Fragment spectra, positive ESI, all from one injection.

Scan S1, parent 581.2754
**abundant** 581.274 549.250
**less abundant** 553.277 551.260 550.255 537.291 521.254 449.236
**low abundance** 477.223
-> C34H37N4O5+; most likely C34H36N4O5 as [M+H]+. No structure assigned. This scan alone may not settle the call. Elutes at 10.5 min.
Peak assignments: 581.274 precursor | 553.277 C33H37N4O4+ loss of CO | 551.260 C33H35N4O4+ loss of CH2O | 549.250 C33H33N4O4+ loss of CH4O | 537.291 C33H37N4O3+ loss of CO2 | 521.254 C32H33N4O3+ loss of C2H4O2 | 477.223 C30H29N4O2+ | 449.236 C29H29N4O+

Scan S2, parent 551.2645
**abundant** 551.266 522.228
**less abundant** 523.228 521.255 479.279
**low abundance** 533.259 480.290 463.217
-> C33H35N4O4+; most likely C33H34N4O4 as [M+H]+. No structure assigned. Class: Tetrapyrroles and derivatives. Elutes at 8.8 min.
Candidates for C33H34N4O4 [M+H]+, with the chance of each: CCCC1=C(C)c2cc3nc(cc4[nH]c(cc5[nH]c6c(c1n2)C(=O)OC(=O)c6c5C)C(CC)C4C)C(C(C)=O)=C3C, p=0.20 | CCC1=C(C)C2=NC1=CC1=NC3=C(C(=O)OC(=O)C3=C1C)C1=NC(=CC3=NC(=C2)C(CC)=C3C)C(C)C1CCCO (in silico), p=0.05 | not listed, p=0.75
Peak assignments: 551.266 precursor | 533.259 C33H33N4O3+ loss of H2O | 523.228 C31H31N4O4+ loss of C2H4 | 521.255 C32H33N4O3+ loss of CH2O | 479.279 C31H35N4O+ loss of C2O3 | 463.217 C29H27N4O2+ loss of C4H8O2

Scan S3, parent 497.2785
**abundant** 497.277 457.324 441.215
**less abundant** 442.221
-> Tentatively bis(2,4-ditert-butylphenyl) hydrogen phosphate, CC(C)(C)c1ccc(OP(=O)(O)Oc2ccc(C(C)(C)C)cc2C(C)(C)C)c(C(C)(C)C)c1 (C28H43O4P, [M+Na]+). Class: Organic phosphoric acids and derivatives. This ion alone may not settle the call. Elutes at 10.4 min.
Peak assignments: 497.277 precursor | 441.215 C24H35NaO4P+ loss of C4H8

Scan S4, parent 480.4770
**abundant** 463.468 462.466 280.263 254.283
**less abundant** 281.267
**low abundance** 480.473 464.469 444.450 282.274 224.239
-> Tentative composition C31H62NO2+. Elutes at 13.1 min.
Peak assignments: 480.473 precursor | 462.466 C31H60NO+ loss of H2O | 280.263 C18H34NO+ | 254.283 C17H36N+

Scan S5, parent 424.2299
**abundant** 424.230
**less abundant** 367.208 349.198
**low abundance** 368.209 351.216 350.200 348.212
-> C20H35NNaO7+; most likely C20H35NO7 as [M+Na]+. No structure assigned. This ion alone may not settle the call. Elutes at 5.5 min.
Peak assignments: 424.230 precursor | 349.198 C18H30NaO5+ loss of C2H5NO2 | 348.212 C18H31NNaO4+ loss of C2H4O3

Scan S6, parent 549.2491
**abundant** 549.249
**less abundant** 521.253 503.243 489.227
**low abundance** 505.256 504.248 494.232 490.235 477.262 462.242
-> Neutral losses: CO to 521.253, CO2 to 505.256, CH2O2 to 503.243, C2H4O2 to 489.227. Formula candidates: C32H37O8+ 0.26. Elutes at 10.5 min.

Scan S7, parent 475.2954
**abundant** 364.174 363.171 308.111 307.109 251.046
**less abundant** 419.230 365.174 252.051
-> Tentatively bis(2,4-ditert-butylphenyl) hydrogen phosphate, CC(C)(C)c1ccc(OP(=O)(O)Oc2ccc(C(C)(C)C)cc2C(C)(C)C)c(C(C)(C)C)c1 (C28H43O4P, [M+H]+). Class: Organic phosphoric acids and derivatives. Elutes at 10.4 min.
Candidates for C28H43O4P [M+H]+, with the chance of each: bis(2,4-ditert-butylphenyl) hydrogen phosphate, CC(C)(C)c1ccc(OP(=O)(O)Oc2ccc(C(C)(C)C)cc2C(C)(C)C)c(C(C)(C)C)c1, p=0.57 | not listed, p=0.43
Peak assignments: 419.230 C24H36O4P+ loss of C4H8 | 363.171 C20H28O4P+ | 307.109 C16H20O4P+

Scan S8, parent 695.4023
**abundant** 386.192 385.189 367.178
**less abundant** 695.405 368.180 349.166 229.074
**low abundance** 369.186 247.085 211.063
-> No annotation. Elutes at 6.9 min.

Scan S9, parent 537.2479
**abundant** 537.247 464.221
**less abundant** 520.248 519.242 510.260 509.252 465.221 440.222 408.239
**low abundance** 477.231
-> C32H33N4O4+; most likely C32H32N4O4 as [M+H]+. No structure assigned. Class: Tetrapyrroles and derivatives. Elutes at 9.4 min.
Candidates for C32H32N4O4 [M+H]+, with the chance of each: C=Cc1c(C)c2cc3nc(cc4[nH]c(cc5nc(cc1[nH]2)C(C)=C5CC)c(C)c4C(=O)O)C(CCC(=O)O)=C3C, p=0.10 | CCC1=C(C)C2=CC3=NC(=CC4=NC(=CC5=NC(=CC1=N2)C(C)=C5)C(C)=C4CCC(=O)O)C(CCC(=O)O)=C3C, p=0.06 | not listed, p=0.84
Peak assignments: 537.247 precursor | 519.242 C32H31N4O3+ loss of H2O | 509.252 C31H33N4O3+ loss of CO | 477.231 C30H29N4O2+ loss of C2H4O2 | 465.221 C30H29N2O3+ loss of C2H4N2O | 464.221 C31H30NO3+ loss of CH3N3O | 440.222 C29H30NO3+ loss of C3H3N3O | 408.239 C28H30N3+

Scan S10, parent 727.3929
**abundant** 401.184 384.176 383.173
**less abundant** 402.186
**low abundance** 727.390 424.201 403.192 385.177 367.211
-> No confident match or formula. Elutes at 5.9 min.

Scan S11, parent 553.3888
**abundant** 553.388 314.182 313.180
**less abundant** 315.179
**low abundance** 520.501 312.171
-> Tentative composition C30H58NaO5S+. Elutes at 12.4 min.
Candidates for C30H58O5S [M+Na]+, with the chance of each: Didodecyl 3,3'-sulphinylbispropionate, CCCCCCCCCCCCOC(=O)CC[S+]([O-])CCC(=O)OCCCCCCCCCCCC, p=0.35 | not listed, p=0.65

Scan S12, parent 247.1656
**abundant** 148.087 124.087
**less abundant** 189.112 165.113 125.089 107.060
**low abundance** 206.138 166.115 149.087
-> Tentative composition C12H19N6+. Elutes at 14.2 min.
Peak assignments: 189.112 C10H13N4+ loss of C2H6N2 | 165.113 C8H13N4+ loss of C4H6N2 | 148.087 C8H10N3+ loss of C4H9N3 | 124.087 C6H10N3+ | 107.060 C6H7N2+

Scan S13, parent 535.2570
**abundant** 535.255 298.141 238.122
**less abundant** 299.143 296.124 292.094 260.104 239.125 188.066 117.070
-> Formula candidates: C32H36N2NaO4+ 0.34. Elutes at 8.3 min.

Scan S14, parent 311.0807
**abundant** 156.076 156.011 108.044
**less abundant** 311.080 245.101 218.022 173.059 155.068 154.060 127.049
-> [M+H]+ of C12H14N4O4S, probably Sulfadimethoxine, COc1cc(NS(=O)(=O)c2ccc(N)cc2)nc(OC)n1. Class: Benzene and substituted derivatives. Elutes at 5.2 min.
Candidates for C12H14N4O4S [M+H]+, with the chance of each: Sulfadimethoxine, COc1cc(NS(=O)(=O)c2ccc(N)cc2)nc(OC)n1, p=0.78 | sulphamoprine, COc1cc(OC)nc(NS(=O)(=O)c2ccc(N)cc2)n1, p=0.09 | Sulfadoxine, COc1ncnc(NS(=O)(=O)c2ccc(N)cc2)c1OC, p=0.05 | not listed, p=0.08
Peak assignments: 311.080 precursor | 245.101 C12H13N4O2+ loss of H2O2S | 218.022 C6H8N3O4S+ (piece *S(=O)(=O)Nc1cc(OC)nc(OC)n1) | 156.076 C6H10N3O2+ (piece *Nc1cc(OC)nc(OC)n1) | 156.011 C6H6NO2S+ (piece *S(=O)(=O)c1ccc(N)cc1) | 154.060 C6H8N3O2+ (piece *Nc1cc(OC)nc(OC)n1) | 127.049 C5H7N2O2+ | 108.044 C6H6NO+

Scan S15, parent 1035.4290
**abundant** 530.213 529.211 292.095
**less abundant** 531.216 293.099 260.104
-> Composition C64H60N4NaO8+; not identified further. Some main peaks are unassigned, so the spectrum may be mixed. Elutes at 8.0 min.

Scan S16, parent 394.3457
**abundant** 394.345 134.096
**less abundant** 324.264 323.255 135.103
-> Tentatively DODPA, CC(C)(C)CC(C)(C)c1ccc(Nc2ccc(C(C)(C)CC(C)(C)C)cc2)cc1 (C28H43N, [M+H]+). Elutes at 12.2 min.
Candidates for C28H43N [M+H]+, with the chance of each: DODPA, CC(C)(C)CC(C)(C)c1ccc(Nc2ccc(C(C)(C)CC(C)(C)C)cc2)cc1, p=0.56 | CCCCCC(C)(C)c1ccc(Nc2ccc(C(C)(C)CCCCC)cc2)cc1, p=0.05 | CCC(C)(C)C(C)(C)c1ccc(Nc2ccc(C(C)(C)C(C)(C)CC)cc2)cc1, p=0.05 | not listed, p=0.34
Peak assignments: 394.345 precursor | 134.096 C9H12N+

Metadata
Study organism: Homo sapiens
Acquired on: maXis
Project: Mattress Dust
